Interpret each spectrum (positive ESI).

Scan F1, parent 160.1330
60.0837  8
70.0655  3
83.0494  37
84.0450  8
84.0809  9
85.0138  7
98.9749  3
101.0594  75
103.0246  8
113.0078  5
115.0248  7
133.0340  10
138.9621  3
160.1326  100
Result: The ion is C8H18NO2+. This scan alone may not settle the call. Eluted at 16 s.
Peak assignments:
160.1326 C8H18NO2+ (precursor)
101.0594 C5H9O2+ (loss of C3H9N)
84.0809 C5H10N+ (loss of C3H8O2)
84.0450 C4H6NO+ (loss of C4H12O)
83.0494 C5H7O+ (loss of C3H11NO)
70.0655 C4H8N+ (loss of C4H10O2)

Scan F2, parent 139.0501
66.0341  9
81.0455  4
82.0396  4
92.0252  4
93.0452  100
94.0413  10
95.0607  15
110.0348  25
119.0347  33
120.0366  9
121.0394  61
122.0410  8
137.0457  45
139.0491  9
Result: [M+H]+ of C6H6N2O2, probably Urocanic acid, O=C(O)C=Cc1cnc[nH]1. Likely class: Azoles. Eluted at 20 s.
Peak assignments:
121.0394 C6H5N2O+ (loss of H2O)
95.0607 C5H7N2+ (loss of CO2)
93.0452 C5H5N2+ (loss of CH2O2)
81.0455 C4H5N2+ (loss of C2H2O2)
66.0341 C4H4N+ (loss of C2H3NO2)
Candidates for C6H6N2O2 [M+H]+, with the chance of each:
Urocanic acid, O=C(O)C=Cc1cnc[nH]1, p=0.83
2-(1H-pyrimidin-6-ylidene)acetic acid, O=C(O)C=C1C=CN=CN1, p=0.06
something else, p=0.11

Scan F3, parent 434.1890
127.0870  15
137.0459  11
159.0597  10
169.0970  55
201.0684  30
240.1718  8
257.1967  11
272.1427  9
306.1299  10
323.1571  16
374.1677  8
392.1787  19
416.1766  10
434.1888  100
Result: C17H32N5O4S2+; most likely C17H31N5O4S2 as [M+H]+. No structure assigned. This scan alone may not settle the call. Eluted at 29 s.
Peak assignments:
434.1888 C17H32N5O4S2+ (precursor)
416.1766 C17H30N5O3S2+ (loss of H2O)
392.1787 C15H30N5O3S2+ (loss of C2H2O)
374.1677 C15H28N5O2S2+ (loss of C2H4O2)
323.1571 C12H27N4O2S2+
306.1299 C12H24N3O2S2+
272.1427 C12H22N3O2S+
257.1967 C12H25N4O2+
169.0970 C8H13N2O2+
127.0870 C6H11N2O+

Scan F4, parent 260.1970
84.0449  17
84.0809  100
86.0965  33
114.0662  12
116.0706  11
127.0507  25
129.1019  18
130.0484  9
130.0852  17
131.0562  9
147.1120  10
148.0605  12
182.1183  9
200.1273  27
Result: C12H26N3O3+; most likely C12H25N3O3 as [M+H]+. No structure assigned. Likely class: Carboxylic acids and derivatives. Eluted at 29 s.
Peak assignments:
200.1273 C10H18NO3+ (loss of C2H8N2)
182.1183 C10H16NO2+ (loss of C2H10N2O)
147.1120 C6H15N2O2+
130.0852 C6H12NO2+
130.0484 C5H8NO3+
129.1019 C6H13N2O+
127.0507 C5H7N2O2+
116.0706 C5H10NO2+
114.0662 C4H8N3O+
86.0965 C5H12N+
84.0809 C5H10N+
84.0449 C4H6NO+
Candidates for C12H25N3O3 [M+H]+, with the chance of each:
Lysyl-Isoleucine, CCC(C)C(NC(=O)C(N)CCCCN)C(=O)O, p=0.10
something else, p=0.90

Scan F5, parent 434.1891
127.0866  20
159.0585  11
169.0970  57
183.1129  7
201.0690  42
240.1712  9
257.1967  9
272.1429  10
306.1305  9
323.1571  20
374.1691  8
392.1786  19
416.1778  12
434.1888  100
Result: C17H32N5O4S2+; most likely C17H31N5O4S2 as [M+H]+. No structure assigned. Eluted at 35 s.
Peak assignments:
434.1888 C17H32N5O4S2+ (precursor)
416.1778 C17H30N5O3S2+ (loss of H2O)
392.1786 C15H30N5O3S2+ (loss of C2H2O)
374.1691 C15H28N5O2S2+ (loss of C2H4O2)
323.1571 C12H27N4O2S2+
306.1305 C12H24N3O2S2+
272.1429 C12H22N3O2S+
257.1967 C12H25N4O2+
183.1129 C9H15N2O2+
169.0970 C8H13N2O2+
159.0585 C6H11N2OS+
127.0866 C6H11N2O+

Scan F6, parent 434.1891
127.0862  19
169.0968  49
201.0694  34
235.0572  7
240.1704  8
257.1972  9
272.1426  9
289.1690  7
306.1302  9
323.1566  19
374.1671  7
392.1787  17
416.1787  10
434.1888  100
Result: C17H32N5O4S2+; most likely C17H31N5O4S2 as [M+H]+. No structure assigned. Eluted at 37 s.
Peak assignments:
434.1888 C17H32N5O4S2+ (precursor)
416.1787 C17H30N5O3S2+ (loss of H2O)
392.1787 C15H30N5O3S2+ (loss of C2H2O)
374.1671 C15H28N5O2S2+ (loss of C2H4O2)
323.1566 C12H27N4O2S2+
306.1302 C12H24N3O2S2+
289.1690 C12H25N4O2S+
272.1426 C12H22N3O2S+
257.1972 C12H25N4O2+
240.1704 C12H22N3O2+
169.0968 C8H13N2O2+
127.0862 C6H11N2O+

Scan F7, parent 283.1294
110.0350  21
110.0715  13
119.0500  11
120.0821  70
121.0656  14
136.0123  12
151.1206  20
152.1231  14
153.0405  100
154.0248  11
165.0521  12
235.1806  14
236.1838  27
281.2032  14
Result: C13H19N2O5+; most likely C13H18N2O5 as [M+H]+. No structure assigned. This scan alone may not settle the call. Eluted at 40 s.
Peak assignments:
121.0656 C8H9O+
119.0500 C8H7O+
Candidates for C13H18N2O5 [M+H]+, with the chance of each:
Thr-Tyr, CC(O)C(N)C(=O)NC(Cc1ccc(O)cc1)C(=O)O, p=0.38
CC(OC(=O)C(N)Cc1ccc(O)cc1)C(N)C(=O)O, p=0.03
something else, p=0.59

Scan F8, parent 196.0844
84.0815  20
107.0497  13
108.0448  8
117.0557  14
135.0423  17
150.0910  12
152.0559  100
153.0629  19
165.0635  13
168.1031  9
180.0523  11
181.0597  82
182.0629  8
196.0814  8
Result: Tentative composition C7H10N5O2+. The call may need more than this one scan. Eluted at 44 s.
Peak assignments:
196.0814 C7H10N5O2+ (precursor)
180.0523 C6H6N5O2+ (loss of CH4)
152.0559 C5H6N5O+ (loss of C2H4O)
84.0815 C5H10N+

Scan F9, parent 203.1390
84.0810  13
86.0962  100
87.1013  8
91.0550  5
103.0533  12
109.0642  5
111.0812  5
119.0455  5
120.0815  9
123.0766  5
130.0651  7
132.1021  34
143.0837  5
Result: The ion is C9H19N2O3+. Likely class: Carboxylic acids and derivatives. This scan alone may not settle the call. Eluted at 48 s.
Peak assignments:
132.1021 C6H14NO2+ (loss of C3H5NO)
123.0766 C3H11N2O3+ (loss of C6H8)
120.0815 C8H10N+ (loss of CH9NO3)
119.0455 C3H7N2O3+ (loss of C6H12)
111.0812 C7H11O+ (loss of C2H8N2O2)
109.0642 C7H9O+ (loss of C2H10N2O2)
103.0533 C8H7+
91.0550 C7H7+
86.0962 C5H12N+
84.0810 C5H10N+
Candidates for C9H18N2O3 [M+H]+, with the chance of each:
Ala-Ile, CCC(C)C(NC(=O)C(C)N)C(=O)O, p=0.11
Ala-Leu, CC(C)CC(NC(=O)C(C)N)C(=O)O, p=0.06
something else, p=0.83

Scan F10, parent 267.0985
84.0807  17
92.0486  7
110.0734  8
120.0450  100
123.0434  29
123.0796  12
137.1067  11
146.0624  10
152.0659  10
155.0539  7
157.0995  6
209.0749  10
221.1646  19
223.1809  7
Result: Small ions: 137.1067 C8H13N2+, 84.0807 C5H10N+. Often a marker: 84.0807 (lysine or pipecolate immonium); isomers are possible. Formula: undetermined. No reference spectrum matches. Eluted at 49 s.

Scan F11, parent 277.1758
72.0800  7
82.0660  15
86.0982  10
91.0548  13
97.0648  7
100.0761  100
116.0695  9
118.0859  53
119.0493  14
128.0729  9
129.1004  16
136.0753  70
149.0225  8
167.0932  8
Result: C12H25N2O5+; most likely C12H24N2O5 as [M+H]+. No structure assigned. Likely class: Carboxylic acids and derivatives. This scan alone may not settle the call. Eluted at 71 s.
Peak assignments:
149.0225 C8H5O3+
136.0753 C8H10NO+
129.1004 C6H13N2O+
119.0493 C8H7O+
118.0859 C5H12NO2+
116.0695 C5H10NO2+
100.0761 C5H10NO+
97.0648 C6H9O+
91.0548 C7H7+
82.0660 C5H8N+
72.0800 C4H10N+

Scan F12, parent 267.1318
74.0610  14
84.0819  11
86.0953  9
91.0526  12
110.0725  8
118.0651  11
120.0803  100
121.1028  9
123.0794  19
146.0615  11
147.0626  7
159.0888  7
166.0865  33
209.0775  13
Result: Tentative composition C13H19N2O4+. Likely class: Carboxylic acids and derivatives. Eluted at 82 s.
Peak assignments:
166.0865 C9H12NO2+
123.0794 C8H11O+
120.0803 C8H10N+
118.0651 C8H8N+
91.0526 C7H7+
86.0953 C5H12N+
84.0819 C5H10N+
74.0610 C3H8NO+
Candidates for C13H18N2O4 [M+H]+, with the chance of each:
H-Thr-Phe-OH, CC(O)C(N)C(=O)NC(Cc1ccccc1)C(=O)O, p=0.31
something else, p=0.69

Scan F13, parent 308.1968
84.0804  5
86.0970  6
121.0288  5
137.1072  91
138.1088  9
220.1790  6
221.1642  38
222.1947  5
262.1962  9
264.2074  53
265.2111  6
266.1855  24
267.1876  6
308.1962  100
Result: C16H26N3O3+; most likely C16H25N3O3 as [M+H]+. No structure assigned. This scan alone may not settle the call. Eluted at 113 s.
Peak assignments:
308.1962 C16H26N3O3+ (precursor)
266.1855 C14H24N3O2+ (loss of C2H2O)
264.2074 C15H26N3O+ (loss of CO2)
222.1947 C13H24N3+ (loss of C3H2O3)
221.1642 C13H21N2O+ (loss of C3H5NO2)
220.1790 C13H22N3+ (loss of C3H4O3)
137.1072 C8H13N2+
121.0288 C7H5O2+
86.0970 C5H12N+
84.0804 C5H10N+

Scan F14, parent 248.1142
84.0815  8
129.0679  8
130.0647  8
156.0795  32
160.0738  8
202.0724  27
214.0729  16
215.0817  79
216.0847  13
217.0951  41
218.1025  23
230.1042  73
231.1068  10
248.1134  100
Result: C11H14N5O2+; most likely C11H13N5O2 as [M+H]+. No structure assigned. This scan alone may not settle the call. Eluted at 115 s.
Peak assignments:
248.1134 C11H14N5O2+ (precursor)
230.1042 C11H12N5O+ (loss of H2O)
218.1025 C10H12N5O+ (loss of CH2O)
214.0729 C10H8N5O+ (loss of CH6O)
202.0724 C9H8N5O+ (loss of C2H6O)
130.0647 C9H8N+
84.0815 C5H10N+
Candidates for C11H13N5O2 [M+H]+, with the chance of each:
CC(CO)c1cn2c3nc[nH]c3c(=O)n(C)c2n1 (in silico), p=0.11
something else, p=0.89

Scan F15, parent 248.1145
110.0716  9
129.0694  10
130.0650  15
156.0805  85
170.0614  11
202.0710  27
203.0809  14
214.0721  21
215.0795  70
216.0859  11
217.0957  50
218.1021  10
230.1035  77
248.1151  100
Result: C11H14N5O2+; most likely C11H13N5O2 as [M+H]+. No structure assigned. Eluted at 123 s.
Peak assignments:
248.1151 C11H14N5O2+ (precursor)
230.1035 C11H12N5O+ (loss of H2O)
218.1021 C10H12N5O+ (loss of CH2O)
216.0859 C10H10N5O+ (loss of CH4O)
214.0721 C10H8N5O+ (loss of CH6O)
202.0710 C9H8N5O+ (loss of C2H6O)
130.0650 C9H8N+
110.0716 C5H8N3+
Candidates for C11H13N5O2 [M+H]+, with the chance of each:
CC(CO)c1cn2c3nc[nH]c3c(=O)n(C)c2n1 (in silico), p=0.14
something else, p=0.86

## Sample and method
Organism or sample type: Mus musculus
MS platform: maXis
Preparation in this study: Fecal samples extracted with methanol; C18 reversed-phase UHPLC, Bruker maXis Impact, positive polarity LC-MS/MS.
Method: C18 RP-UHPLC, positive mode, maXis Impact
Extract: methanol
Material: feces
Dataset: SEED Mouse Fecal
